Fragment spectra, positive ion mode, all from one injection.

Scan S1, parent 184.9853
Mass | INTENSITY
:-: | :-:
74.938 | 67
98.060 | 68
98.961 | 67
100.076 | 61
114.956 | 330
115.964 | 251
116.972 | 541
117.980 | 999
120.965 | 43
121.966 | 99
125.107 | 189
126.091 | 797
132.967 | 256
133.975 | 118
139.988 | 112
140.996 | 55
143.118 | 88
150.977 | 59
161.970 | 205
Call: Reads as inorganic or metal-containing ion. Confidence 0.80. Elutes at 9.4 min.

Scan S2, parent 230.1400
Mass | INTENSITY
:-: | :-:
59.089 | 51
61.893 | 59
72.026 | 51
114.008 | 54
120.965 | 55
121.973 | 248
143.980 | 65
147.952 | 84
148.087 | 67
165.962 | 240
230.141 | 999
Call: Ion formula probably C12H16N5+. Another ion of the same compound would help confirm this. Elutes at 9.5 min.

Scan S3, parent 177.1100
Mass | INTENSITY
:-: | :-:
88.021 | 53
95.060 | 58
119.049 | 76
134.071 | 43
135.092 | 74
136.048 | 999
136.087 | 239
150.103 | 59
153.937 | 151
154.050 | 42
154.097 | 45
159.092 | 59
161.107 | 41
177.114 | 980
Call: Small ions: 95.060 C5H7N2+. Formula: undetermined. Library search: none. Elutes at 9.5 min.

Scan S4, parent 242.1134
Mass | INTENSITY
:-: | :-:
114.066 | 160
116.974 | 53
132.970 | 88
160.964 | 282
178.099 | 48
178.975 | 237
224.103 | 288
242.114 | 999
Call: Reads as inorganic or metal-containing ion. A better scan would help confirm this. Confidence 0.78. Elutes at 9.5 min.

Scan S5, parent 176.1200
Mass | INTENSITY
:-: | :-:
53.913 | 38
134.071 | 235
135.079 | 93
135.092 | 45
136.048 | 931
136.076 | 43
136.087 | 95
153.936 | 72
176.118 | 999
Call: C10H14N3+; most likely C10H13N3 as [M+H]+. No structure assigned. Elutes at 9.6 min.

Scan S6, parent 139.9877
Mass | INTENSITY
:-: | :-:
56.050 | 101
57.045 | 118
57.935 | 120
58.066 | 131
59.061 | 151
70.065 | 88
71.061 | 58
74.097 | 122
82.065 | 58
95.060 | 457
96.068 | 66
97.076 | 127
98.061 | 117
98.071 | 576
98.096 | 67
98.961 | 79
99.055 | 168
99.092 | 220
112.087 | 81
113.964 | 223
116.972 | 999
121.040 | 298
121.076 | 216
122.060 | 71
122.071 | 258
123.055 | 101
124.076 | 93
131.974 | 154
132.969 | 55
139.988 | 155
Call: Formula: undetermined. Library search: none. Elutes at 9.3 min.

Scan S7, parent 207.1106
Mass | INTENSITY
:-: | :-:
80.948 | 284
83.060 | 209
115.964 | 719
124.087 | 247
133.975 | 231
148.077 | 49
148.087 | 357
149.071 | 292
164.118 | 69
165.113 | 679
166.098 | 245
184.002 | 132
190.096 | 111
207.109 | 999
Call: Small ions: 166.098 C8H12N3O+, 165.113 C8H13N4+, 148.087 C8H10N3+, 83.060 C4H7N2+. Formula: undetermined. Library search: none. Elutes at 9.5 min.

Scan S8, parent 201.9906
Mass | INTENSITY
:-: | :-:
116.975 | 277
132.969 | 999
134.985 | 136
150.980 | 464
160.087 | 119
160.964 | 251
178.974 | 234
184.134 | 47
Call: Reads as inorganic or metal-containing ion. Confidence 0.80. Elutes at 9.3 min.

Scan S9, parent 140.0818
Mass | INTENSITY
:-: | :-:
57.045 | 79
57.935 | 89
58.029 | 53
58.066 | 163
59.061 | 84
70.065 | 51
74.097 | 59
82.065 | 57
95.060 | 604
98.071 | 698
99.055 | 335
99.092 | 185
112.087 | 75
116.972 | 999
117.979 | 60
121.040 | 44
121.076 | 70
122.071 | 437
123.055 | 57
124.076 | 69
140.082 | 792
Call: Ion formula C6H10N3O+; adduct and structure open. Class: Organonitrogen compounds. Confidence 1.00. Elutes at 9.7 min.
Annotated peaks: 57.045 C2H5N2+ (loss of C4H5NO); 58.029 C2H4NO+ (loss of C4H6N2); 58.066 C3H8N+ (loss of C3H2N2O); 59.061 C2H7N2+ (loss of C4H3NO); 70.065 C4H8N+ (loss of C2H2N2O); 82.065 C5H8N+ (loss of CH2N2O); 95.060 C5H7N2+ (loss of CH3NO); 98.071 C4H8N3+ (loss of C2H2O); 99.055 C4H7N2O+ (loss of C2H3N); 112.087 C5H10N3+ (loss of CO); 122.071 C6H8N3+ (loss of H2O); 123.055 C6H7N2O+ (loss of NH3); 140.082 precursor

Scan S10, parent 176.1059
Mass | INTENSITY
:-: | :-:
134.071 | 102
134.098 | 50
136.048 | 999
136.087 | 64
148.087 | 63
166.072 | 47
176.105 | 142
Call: Small ions: 148.087 C8H10N3+, 136.087 C7H10N3+, 134.071 C7H8N3+. Formula: undetermined. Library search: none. Elutes at 9.6 min.

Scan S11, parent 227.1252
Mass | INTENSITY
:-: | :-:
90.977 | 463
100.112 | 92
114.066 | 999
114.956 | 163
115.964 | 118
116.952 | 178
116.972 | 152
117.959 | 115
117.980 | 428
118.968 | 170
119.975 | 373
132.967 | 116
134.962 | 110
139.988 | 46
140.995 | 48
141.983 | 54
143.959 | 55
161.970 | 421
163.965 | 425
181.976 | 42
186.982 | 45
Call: Reads as inorganic or metal-containing ion. Confidence 0.80. Elutes at 9.5 min.

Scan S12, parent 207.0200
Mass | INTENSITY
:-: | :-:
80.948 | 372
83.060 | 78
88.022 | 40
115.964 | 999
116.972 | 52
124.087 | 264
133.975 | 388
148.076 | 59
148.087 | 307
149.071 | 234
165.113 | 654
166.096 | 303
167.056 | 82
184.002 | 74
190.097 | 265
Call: Formula: undetermined. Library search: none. Elutes at 9.3 min.

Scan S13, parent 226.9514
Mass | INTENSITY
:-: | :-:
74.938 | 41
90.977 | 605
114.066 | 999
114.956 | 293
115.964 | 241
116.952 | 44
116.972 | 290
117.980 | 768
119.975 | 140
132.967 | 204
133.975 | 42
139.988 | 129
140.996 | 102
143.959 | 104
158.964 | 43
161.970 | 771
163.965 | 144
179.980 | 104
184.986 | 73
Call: Reads as inorganic or metal-containing ion. Confidence 0.80. Elutes at 9.6 min.

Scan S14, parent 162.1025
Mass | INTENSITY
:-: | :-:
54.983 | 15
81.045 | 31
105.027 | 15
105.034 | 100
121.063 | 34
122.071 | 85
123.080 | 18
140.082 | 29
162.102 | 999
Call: Ion formula C9H12N3+; adduct and structure open. Confidence 0.97. Elutes at 9.6 min.
Annotated peaks: 81.045 C4H5N2+ (loss of C5H7N); 121.063 C6H7N3+•; 122.071 C6H8N3+ (loss of C3H4); 123.080 C6H9N3+•; 162.102 precursor

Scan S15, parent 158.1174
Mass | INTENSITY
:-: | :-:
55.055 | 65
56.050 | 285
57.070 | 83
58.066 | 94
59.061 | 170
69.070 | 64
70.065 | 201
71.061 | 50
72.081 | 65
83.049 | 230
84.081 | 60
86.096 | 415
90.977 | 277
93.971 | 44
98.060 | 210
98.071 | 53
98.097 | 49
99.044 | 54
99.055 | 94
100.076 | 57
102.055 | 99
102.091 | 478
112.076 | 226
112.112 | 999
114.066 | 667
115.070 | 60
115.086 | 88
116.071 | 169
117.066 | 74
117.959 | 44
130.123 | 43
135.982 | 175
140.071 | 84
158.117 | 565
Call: C8H16NO2+; most likely C8H15NO2 as [M+H]+. No structure assigned. Confidence 0.89. Elutes at 9.3 min.
Annotated peaks: 55.055 C4H7+; 56.050 C3H6N+; 57.070 C4H9+; 58.066 C3H8N+; 69.070 C5H9+ (loss of C3H7NO2); 70.065 C4H8N+ (loss of C4H8O2); 72.081 C4H10N+ (loss of C4H6O2); 83.049 C5H7O+ (loss of C3H9NO); 84.081 C5H10N+ (loss of C3H6O2); 86.096 C5H12N+ (loss of C3H4O2); 98.060 C5H8NO+ (loss of C3H8O); 98.097 C6H12N+ (loss of C2H4O2); 99.044 C5H7O2+ (loss of C3H9N); 100.076 C5H10NO+ (loss of C3H6O); 102.055 C4H8NO2+ (loss of C4H8); 102.091 C5H12NO+ (loss of C3H4O); 112.076 C6H10NO+ (loss of C2H6O); 112.112 C7H14N+ (loss of CH2O2); 130.123 C7H16NO+ (loss of CO); 158.117 precursor

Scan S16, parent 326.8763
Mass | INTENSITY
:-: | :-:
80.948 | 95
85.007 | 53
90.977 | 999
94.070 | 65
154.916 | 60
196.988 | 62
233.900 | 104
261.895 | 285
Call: Reads as inorganic or metal-containing ion. Confidence 0.80. Elutes at 9.4 min.

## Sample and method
Instrument: Q Exactive
Sample metadata: run type: blank; method: C18 RP-UHPLC positive mode, Q Exactive
Dataset: SEED Grants - - Urine
Tags: GNPS, Urine, SEED Grants, Metabolomics
